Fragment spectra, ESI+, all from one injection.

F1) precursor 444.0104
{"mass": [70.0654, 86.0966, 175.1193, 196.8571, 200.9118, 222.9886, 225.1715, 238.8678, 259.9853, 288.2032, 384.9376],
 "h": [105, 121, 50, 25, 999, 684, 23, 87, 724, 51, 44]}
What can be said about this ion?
Low-mass fragments fit 86.0966 C5H12N+, 70.0654 C4H8N+. Retention time: 1.1 min.

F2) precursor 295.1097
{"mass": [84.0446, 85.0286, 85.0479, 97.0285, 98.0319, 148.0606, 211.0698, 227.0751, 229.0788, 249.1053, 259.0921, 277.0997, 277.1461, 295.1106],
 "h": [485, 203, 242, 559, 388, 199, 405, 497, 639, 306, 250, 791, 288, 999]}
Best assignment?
Neutral losses: H2O to 277.0997, CH2O2 to 249.1053. Low-mass fragments fit 97.0285 C5H5O2+, 85.0286 C4H5O2+, 84.0446 C4H6NO+. Often a marker: 84.0446 (glutamate or glutamine fragment); isomers are possible. Retention time: 1.4 min.

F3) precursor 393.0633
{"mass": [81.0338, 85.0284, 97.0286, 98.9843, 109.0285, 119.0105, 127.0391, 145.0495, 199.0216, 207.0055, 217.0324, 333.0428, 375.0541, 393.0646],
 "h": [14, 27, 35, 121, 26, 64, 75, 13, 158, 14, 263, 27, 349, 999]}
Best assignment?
Tentatively Digalacturonate, O=C(O)C1OC(OC2C(C(=O)O)OC(O)C(O)C2O)C(O)C(O)C1O or a related isomer (C12H18O13, [M+Na]+). (p = 0.68). Retention time: 4.1 min.
Peak formulas, by exact mass: 393.0646: C12H18NaO13+ (precursor); 375.0541: C12H16NaO12+ (loss of H2O); 333.0428: C10H14NaO11+ (loss of C2H4O2); 217.0324: C6H10NaO7+; 199.0216: C6H8NaO6+; 127.0391: C6H7O3+; 119.0105: C5H4NaO2+; 109.0285: C6H5O2+; 97.0286: C5H5O2+; 85.0284: C4H5O2+
Ranked candidates for C12H18O13 [M+Na]+: Digalacturonate, O=C(O)C1OC(OC2C(C(=O)O)OC(O)C(O)C2O)C(O)C(O)C1O (0.68); O=CC(O)C(O)C(O)C(O)C(=O)OC(C=O)C(O)C(O)C(O)C(=O)O (0.06); none of these (0.26)

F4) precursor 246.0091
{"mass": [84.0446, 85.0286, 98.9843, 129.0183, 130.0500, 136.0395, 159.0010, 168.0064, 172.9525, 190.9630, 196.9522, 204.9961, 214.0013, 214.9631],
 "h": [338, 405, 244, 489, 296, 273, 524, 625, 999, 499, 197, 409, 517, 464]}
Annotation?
Unknown. Retention time: 4.3 min.

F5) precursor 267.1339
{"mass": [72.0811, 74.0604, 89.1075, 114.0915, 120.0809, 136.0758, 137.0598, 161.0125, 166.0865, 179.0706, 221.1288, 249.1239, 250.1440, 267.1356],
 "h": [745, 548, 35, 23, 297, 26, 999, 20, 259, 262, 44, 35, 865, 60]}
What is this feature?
Best ion formula, uncertain: C13H19N2O4+. (p = 0.64). Retention time: 6.7 min.
Peak formulas, by exact mass: 267.1356: C13H19N2O4+ (precursor); 221.1288: C12H17N2O2+ (loss of CH2O2); 179.0706: C10H11O3+ (loss of C3H8N2O); 166.0865: C9H12NO2+; 137.0598: C8H9O2+; 120.0809: C8H10N+; 74.0604: C3H8NO+; 72.0811: C4H10N+

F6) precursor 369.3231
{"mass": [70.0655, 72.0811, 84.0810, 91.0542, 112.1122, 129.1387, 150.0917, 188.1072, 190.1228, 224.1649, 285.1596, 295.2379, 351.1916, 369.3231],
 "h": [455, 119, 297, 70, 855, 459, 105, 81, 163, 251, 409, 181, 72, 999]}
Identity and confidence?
Likely formula C20H40N4O2 ([M+H]+, ion C20H41N4O2+). (p = 0.78). Retention time: 7.2 min.
Peak formulas, by exact mass: 369.3231: C20H41N4O2+ (precursor); 295.2379: C17H31N2O2+ (loss of C3H10N2); 224.1649: C13H22NO2+; 190.1228: C12H16NO+; 188.1072: C12H14NO+; 150.0917: C9H12NO+; 129.1387: C7H17N2+; 112.1122: C7H14N+; 91.0542: C7H7+; 84.0810: C5H10N+; 72.0811: C4H10N+; 70.0655: C4H8N+

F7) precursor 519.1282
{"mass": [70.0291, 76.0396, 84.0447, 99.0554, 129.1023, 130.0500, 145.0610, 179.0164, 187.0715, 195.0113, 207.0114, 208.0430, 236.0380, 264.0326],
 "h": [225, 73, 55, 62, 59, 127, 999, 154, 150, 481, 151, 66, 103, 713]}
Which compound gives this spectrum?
Low-mass fragments fit 145.0610 C5H9N2O3+, 130.0500 C5H8NO3+, 99.0554 C4H7N2O+, 84.0447 C4H6NO+, 76.0396 C2H6NO2+, 70.0291 C3H4NO+. Formula candidates: C20H27N2O12S+, score 0.17. Retention time: 7.4 min.

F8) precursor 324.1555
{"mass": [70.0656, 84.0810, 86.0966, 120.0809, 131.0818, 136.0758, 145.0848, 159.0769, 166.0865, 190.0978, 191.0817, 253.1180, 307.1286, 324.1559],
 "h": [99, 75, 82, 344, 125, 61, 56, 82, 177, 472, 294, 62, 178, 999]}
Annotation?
Tentatively Ala-Ser-Phe, CC(N)C(=O)NC(CO)C(=O)NC(Cc1ccccc1)C(=O)O or a related isomer (C15H21N3O5, [M+H]+). (p = 0.50). Retention time: 7.5 min.
Peak formulas, by exact mass: 324.1559: C15H22N3O5+ (precursor); 307.1286: C15H19N2O5+ (loss of NH3); 253.1180: C12H17N2O4+ (loss of C3H5NO); 191.0817: C10H11N2O2+; 190.0978: C10H12N3O+; 166.0865: C9H12NO2+; 159.0769: C6H11N2O3+; 136.0758: C8H10NO+; 131.0818: C5H11N2O2+; 120.0809: C8H10N+; 86.0966: C5H12N+; 84.0810: C5H10N+; 70.0656: C4H8N+
Ranked candidates for C15H21N3O5 [M+H]+: Ala-Ser-Phe, CC(N)C(=O)NC(CO)C(=O)NC(Cc1ccccc1)C(=O)O (0.36); Ser-Ala-Phe, CC(NC(=O)C(N)CO)C(=O)NC(Cc1ccccc1)C(=O)O (0.07); Gly-Thr-Phe, CC(O)C(NC(=O)CN)C(=O)NC(Cc1ccccc1)C(=O)O (0.04); none of these (0.53)

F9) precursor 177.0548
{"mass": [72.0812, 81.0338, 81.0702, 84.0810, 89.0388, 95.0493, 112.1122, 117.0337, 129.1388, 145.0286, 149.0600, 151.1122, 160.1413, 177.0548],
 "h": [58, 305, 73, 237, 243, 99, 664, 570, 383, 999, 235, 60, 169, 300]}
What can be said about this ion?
Neutral losses: CO to 149.0600, CH4O to 145.0286, C2H4O2 to 117.0337. Low-mass fragments fit 95.0493 C6H7O+, 89.0388 C7H5+, 81.0338 C5H5O+, 72.0812 C4H10N+. Retention time: 7.8 min.

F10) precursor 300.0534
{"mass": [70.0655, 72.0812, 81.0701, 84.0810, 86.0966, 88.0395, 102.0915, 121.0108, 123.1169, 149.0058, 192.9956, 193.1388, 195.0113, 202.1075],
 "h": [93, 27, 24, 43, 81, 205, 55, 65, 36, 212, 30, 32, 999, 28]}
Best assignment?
Likely formula C12H13NO6S ([M+H]+, ion C12H14NO6S+). (p = 0.81). Retention time: 7.8 min.
Peak formulas, by exact mass: 195.0113: C9H7O3S+; 149.0058: C8H5OS+; 121.0108: C7H5S+; 88.0395: C3H6NO2+; 84.0810: C5H10N+; 70.0655: C4H8N+
Ranked candidates for C12H13NO6S [M+H]+: NC(CSc1c(C=CC(=O)O)ccc(O)c1O)C(=O)O (0.28); NC(CSC(=Cc1ccc(O)c(O)c1)C(=O)O)C(=O)O (in silico) (0.07); none of these (0.65)

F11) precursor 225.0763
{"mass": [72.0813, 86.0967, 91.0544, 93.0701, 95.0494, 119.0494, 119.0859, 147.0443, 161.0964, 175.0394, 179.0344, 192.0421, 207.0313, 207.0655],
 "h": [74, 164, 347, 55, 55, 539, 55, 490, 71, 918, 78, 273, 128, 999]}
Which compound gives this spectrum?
Neutral losses: H2O to 207.0655. Low-mass fragments fit 119.0859 C9H11+, 95.0494 C6H7O+, 93.0701 C7H9+, 91.0544 C7H7+, 72.0813 C4H10N+. Often a marker: 91.0544 (benzyl or tropylium); isomers are possible. Retention time: 8.1 min.

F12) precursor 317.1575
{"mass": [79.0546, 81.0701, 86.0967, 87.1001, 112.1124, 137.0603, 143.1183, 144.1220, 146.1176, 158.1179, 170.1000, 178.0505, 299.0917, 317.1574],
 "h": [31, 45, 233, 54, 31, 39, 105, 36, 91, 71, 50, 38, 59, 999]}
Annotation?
Low-mass fragments fit 158.1179 C8H16NO2+, 143.1183 C7H15N2O+, 137.0603 C8H9O2+, 112.1124 C7H14N+, 86.0967 C5H12N+, 81.0701 C6H9+, 79.0546 C6H7+. Often a marker: 86.0967 (leucine or isoleucine immonium); isomers are possible. Retention time: 8.4 min.

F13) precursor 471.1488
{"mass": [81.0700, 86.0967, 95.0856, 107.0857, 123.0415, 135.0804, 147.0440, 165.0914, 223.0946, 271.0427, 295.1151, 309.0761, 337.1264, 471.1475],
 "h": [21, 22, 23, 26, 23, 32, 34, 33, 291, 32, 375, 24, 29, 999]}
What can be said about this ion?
Best ion formula, uncertain: C19H28NaO12+. (p = 0.77). Retention time: 9.6 min.
Peak formulas, by exact mass: 471.1475: C19H28NaO12+ (precursor); 337.1264: C15H22NaO7+; 295.1151: C13H20NaO6+; 271.0427: C9H12NaO8+; 223.0946: C10H16NaO4+; 165.0914: C10H13O2+; 147.0440: C9H7O2+; 135.0804: C9H11O+; 123.0415: C5H8NaO2+; 107.0857: C8H11+; 95.0856: C7H11+; 81.0700: C6H9+

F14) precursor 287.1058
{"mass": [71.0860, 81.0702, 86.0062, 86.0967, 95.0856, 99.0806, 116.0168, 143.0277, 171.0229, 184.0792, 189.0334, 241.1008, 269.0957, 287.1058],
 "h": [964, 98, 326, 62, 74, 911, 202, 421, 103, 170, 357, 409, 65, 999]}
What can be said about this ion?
Likely formula C12H18N2O4S ([M+H]+, ion C12H19N2O4S+). (p = 0.74). Retention time: 11.4 min.
Peak formulas, by exact mass: 287.1058: C12H19N2O4S+ (precursor); 269.0957: C12H17N2O3S+ (loss of H2O); 241.1008: C11H17N2O2S+ (loss of CH2O2); 189.0334: C6H9N2O3S+ (loss of C6H10O); 184.0792: C9H14NOS+; 171.0229: C6H7N2O2S+; 143.0277: C5H7N2OS+; 116.0168: C4H6NOS+; 99.0806: C6H11O+; 95.0856: C7H11+; 86.0967: C5H12N+; 86.0062: C3H4NS+; 81.0702: C6H9+; 71.0860: C5H11+
Ranked candidates for C12H18N2O4S [M+H]+: CCCCCC(=O)C1=NC(C(=O)NCC(=O)O)CS1 (in silico) (0.12); none of these (0.88)

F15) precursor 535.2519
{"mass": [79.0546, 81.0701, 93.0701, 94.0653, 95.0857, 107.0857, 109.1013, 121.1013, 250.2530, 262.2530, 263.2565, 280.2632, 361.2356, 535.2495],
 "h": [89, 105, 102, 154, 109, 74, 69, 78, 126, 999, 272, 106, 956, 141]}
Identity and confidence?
Likely formula C26H40O10 ([M+Na]+, ion C26H40NaO10+). Some main peaks are unassigned, so the spectrum may be mixed. Retention time: 13.3 min.

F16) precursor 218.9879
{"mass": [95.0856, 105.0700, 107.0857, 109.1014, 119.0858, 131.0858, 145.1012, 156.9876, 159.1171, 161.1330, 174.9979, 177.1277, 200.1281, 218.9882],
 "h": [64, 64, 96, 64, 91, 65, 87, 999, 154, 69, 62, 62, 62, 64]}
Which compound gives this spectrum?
Formula candidates: C5H3N2O8+, score 0.31. Retention time: 13.4 min.

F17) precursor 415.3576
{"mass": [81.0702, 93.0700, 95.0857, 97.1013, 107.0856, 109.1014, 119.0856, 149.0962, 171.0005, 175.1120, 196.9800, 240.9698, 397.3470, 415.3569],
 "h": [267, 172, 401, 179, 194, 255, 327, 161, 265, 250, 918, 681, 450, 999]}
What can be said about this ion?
Likely formula C28H46O2 ([M+H]+, ion C28H47O2+). (p = 0.91). Retention time: 13.6 min.
Peak formulas, by exact mass: 415.3569: C28H47O2+ (precursor); 397.3470: C28H45O+ (loss of H2O); 175.1120: C12H15O+; 149.0962: C10H13O+; 119.0856: C9H11+; 109.1014: C8H13+; 107.0856: C8H11+; 97.1013: C7H13+; 95.0857: C7H11+; 93.0700: C7H9+; 81.0702: C6H9+
Ranked candidates for C28H46O2 [M+H]+: C=C1C(=CC=C2CCCC3(C)C2CCC3C(C)CCC(C)C(C)C)CC(O)CC1O (0.07); CC(C)C(C)CCC(C)C1CCC2C3C(C=O)=C4CC(O)CCC4(C)C3CCC12C (0.06); CCC(CCCC1CCC2C3C(=O)C=C4CC(O)CCC4(C)C3CCC12C)C(C)C (0.05); 4alpha-formyl-5alpha-cholest-8-en-3beta-ol, CC(C)CCCC(C)C1CCC2C3=C(CCC21C)C1(C)CCC(O)C(C=O)C1CC3 (0.04); none of these (0.78)

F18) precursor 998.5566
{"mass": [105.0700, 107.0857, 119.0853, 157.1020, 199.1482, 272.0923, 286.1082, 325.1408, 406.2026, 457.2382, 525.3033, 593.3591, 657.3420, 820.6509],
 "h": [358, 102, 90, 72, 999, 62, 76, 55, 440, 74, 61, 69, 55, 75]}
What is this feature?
Low-mass fragments fit 157.1020 C12H13+, 119.0853 C9H11+, 107.0857 C8H11+, 105.0700 C8H9+. Retention time: 14.5 min.

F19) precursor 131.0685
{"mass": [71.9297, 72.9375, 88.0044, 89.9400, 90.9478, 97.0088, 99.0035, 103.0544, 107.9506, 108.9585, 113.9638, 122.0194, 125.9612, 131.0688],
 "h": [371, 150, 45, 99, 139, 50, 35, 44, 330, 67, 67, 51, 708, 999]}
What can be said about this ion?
Best ion formula, uncertain: C9H8N+. The selected precursor is its M+1 isotope peak. Retention time: 15.9 min.

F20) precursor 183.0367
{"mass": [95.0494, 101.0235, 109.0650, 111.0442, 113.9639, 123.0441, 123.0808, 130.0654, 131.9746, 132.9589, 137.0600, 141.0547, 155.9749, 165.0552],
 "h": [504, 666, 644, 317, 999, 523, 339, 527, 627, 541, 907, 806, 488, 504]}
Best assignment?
Low-mass fragments fit 111.0442 C6H7O2+, 109.0650 C7H9O+, 101.0235 C4H5O3+. Retention time: 15.9 min.

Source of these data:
Study organism: Solanum lycopersicum
Instrument: Q Exactive
This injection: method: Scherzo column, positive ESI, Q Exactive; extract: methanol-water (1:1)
Title: Tomato Endophyte Positive Mode
MassIVE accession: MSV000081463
